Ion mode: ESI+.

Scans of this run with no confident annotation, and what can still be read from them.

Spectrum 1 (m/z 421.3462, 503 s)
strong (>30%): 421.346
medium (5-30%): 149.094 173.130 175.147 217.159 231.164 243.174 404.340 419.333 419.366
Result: Tentative composition C30H45O+.

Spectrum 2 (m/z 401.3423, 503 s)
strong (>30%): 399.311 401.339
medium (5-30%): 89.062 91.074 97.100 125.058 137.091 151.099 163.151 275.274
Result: Composition C27H45O2+; not identified further. A better scan would help confirm this.

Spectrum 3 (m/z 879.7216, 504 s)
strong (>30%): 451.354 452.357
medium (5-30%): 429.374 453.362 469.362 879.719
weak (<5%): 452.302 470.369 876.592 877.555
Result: Tentative composition C58H96NaO4+.
Peaks: 879.719: precursor | 429.374: C29H49O2+

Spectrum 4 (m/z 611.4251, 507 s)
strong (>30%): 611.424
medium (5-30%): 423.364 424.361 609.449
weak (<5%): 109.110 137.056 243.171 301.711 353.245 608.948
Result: No formula scored well. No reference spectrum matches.

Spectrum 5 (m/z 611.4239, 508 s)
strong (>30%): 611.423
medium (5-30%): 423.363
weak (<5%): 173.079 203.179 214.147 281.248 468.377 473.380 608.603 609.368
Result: No formula scored well. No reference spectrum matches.

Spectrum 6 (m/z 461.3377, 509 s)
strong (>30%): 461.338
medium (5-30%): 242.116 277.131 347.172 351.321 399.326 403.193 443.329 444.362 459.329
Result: No formula scored well. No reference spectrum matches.

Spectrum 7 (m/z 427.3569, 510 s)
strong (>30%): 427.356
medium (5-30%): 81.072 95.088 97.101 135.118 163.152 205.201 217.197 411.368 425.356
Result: Tentative composition C29H47O2+.

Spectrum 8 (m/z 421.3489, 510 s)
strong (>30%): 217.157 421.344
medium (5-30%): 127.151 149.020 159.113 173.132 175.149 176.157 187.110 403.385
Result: Low-mass fragments fit 173.132 C13H17+, 159.113 C7H15N2O2+. No formula scored well. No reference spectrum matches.

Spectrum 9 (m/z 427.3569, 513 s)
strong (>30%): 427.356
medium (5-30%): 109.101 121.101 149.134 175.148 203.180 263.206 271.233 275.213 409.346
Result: Composition C29H47O2+; not identified further.

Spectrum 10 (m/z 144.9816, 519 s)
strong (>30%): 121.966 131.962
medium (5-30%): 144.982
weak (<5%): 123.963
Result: Likely inorganic or metal-containing ion.

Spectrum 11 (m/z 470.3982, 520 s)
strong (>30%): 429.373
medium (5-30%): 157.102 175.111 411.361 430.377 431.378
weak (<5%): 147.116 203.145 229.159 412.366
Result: Formula candidates: C31H52NO2+ 0.63. The first would be C31H51NO2 as [M+H]+. Assuming C31H52NO2+: fragment formulas: 429.373 C29H49O2+, 411.361 C29H47O+, 175.111 C12H15O+, 147.116 C11H15+. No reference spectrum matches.

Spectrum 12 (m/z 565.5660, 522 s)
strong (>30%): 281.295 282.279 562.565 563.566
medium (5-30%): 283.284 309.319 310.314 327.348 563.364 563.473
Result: Composition C36H73N2O2+; not identified further. A better scan would help confirm this. Some main peaks are unassigned, so the spectrum may be mixed.

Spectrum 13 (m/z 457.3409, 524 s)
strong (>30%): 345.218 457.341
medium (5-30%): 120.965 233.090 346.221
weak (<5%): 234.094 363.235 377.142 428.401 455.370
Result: [M+Na]+ of C24H51O4P; best candidate, uncertain: Tris(2-ethylhexyl)phosphate, CCCCC(CC)COP(=O)(OCC(CC)CCCC)OCC(CC)CCCC.

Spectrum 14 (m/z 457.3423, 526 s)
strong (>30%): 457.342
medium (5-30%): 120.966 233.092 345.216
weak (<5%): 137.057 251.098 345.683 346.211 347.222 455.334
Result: Likely Tris(2-ethylhexyl)phosphate, CCCCC(CC)COP(=O)(OCC(CC)CCCC)OCC(CC)CCCC (C24H51O4P, [M+Na]+).
Possible structures for C24H51O4P [M+Na]+ (probability): Tris(2-ethylhexyl)phosphate, CCCCC(CC)COP(=O)(OCC(CC)CCCC)OCC(CC)CCCC: 0.83 | trioctyl phosphate, CCCCCCCCOP(=O)(OCCCCCCCC)OCCCCCCCC: 0.05 | not listed: 0.12
Peaks: 457.342: precursor | 345.216: C16H35NaO4P+ | 233.092: C8H19NaO4P+

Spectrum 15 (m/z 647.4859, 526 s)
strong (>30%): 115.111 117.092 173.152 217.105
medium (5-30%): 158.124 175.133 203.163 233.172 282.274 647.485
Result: No formula scored well. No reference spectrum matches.

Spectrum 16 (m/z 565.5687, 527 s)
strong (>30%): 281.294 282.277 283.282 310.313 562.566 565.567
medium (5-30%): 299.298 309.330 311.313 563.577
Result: Composition C36H73N2O2+; not identified further. A better scan would help confirm this.

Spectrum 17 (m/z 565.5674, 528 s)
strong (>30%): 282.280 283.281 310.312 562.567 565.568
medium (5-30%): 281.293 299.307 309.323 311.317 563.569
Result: Tentative composition C36H73N2O2+. A better scan would help confirm this.

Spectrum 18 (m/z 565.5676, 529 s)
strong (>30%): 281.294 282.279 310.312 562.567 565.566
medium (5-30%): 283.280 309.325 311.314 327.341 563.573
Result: Likely N-[2-(hexadecanoylamino)ethyl]octadecanamide, CCCCCCCCCCCCCCCCCC(=O)NCCNC(=O)CCCCCCCCCCCCCCC or a close isomer (C36H72N2O2, [M+H]+).

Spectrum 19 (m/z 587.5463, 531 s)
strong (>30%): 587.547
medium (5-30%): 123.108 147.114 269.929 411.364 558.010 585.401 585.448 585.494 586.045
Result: Tentative composition C36H72N2NaO2+. Another ion of the same compound would help confirm this.

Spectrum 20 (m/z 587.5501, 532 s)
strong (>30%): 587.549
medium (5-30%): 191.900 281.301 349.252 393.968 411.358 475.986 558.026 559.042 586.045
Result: Composition C36H72N2NaO2+; not identified further. Another ion of the same compound would help confirm this.

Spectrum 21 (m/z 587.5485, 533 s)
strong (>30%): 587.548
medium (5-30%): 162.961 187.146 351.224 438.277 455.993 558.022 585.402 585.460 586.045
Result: Tentative composition C36H72N2NaO2+. Another ion of the same compound would help confirm this.

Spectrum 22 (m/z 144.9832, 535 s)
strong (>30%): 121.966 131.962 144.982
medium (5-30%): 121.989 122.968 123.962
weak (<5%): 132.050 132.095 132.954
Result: Likely inorganic or metal-containing ion.

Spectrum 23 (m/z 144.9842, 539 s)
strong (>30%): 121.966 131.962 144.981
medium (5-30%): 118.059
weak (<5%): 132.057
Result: Likely inorganic or metal-containing ion.

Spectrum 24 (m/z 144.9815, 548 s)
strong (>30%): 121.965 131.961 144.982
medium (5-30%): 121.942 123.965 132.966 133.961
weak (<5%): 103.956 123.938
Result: Likely inorganic or metal-containing ion.

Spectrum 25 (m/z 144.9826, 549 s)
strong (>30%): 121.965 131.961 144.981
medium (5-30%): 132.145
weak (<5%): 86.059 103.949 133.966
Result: Likely inorganic or metal-containing ion.

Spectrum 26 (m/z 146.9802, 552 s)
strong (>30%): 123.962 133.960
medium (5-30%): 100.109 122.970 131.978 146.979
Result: Likely inorganic or metal-containing ion.

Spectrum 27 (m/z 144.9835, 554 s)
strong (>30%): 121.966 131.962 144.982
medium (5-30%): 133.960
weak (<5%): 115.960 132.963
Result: Tentative composition C5H2N2NaS+. A better scan would help confirm this. Some main peaks are unassigned, so the spectrum may be mixed.

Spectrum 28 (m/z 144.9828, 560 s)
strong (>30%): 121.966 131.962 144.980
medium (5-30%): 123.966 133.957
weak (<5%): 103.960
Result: Likely inorganic or metal-containing ion.

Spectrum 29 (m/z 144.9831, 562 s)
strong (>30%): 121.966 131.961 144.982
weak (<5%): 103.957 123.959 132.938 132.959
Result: Likely inorganic or metal-containing ion.

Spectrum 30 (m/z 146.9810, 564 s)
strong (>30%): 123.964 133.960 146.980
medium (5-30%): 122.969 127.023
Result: Likely inorganic or metal-containing ion.

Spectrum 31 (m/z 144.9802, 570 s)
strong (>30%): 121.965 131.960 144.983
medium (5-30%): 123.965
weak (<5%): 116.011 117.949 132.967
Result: Likely inorganic or metal-containing ion.

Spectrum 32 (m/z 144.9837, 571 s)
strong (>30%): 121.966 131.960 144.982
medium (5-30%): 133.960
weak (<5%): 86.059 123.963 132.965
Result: Likely inorganic or metal-containing ion.

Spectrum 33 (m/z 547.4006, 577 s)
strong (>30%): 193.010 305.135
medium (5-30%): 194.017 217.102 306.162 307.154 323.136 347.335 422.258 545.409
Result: Likely formula C33H54O6 ([M+H]+, ion C33H55O6+). Some main peaks are unassigned, so the spectrum may be mixed.

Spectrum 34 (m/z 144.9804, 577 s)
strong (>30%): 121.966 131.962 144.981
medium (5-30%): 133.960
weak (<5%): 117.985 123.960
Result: Likely inorganic or metal-containing ion.
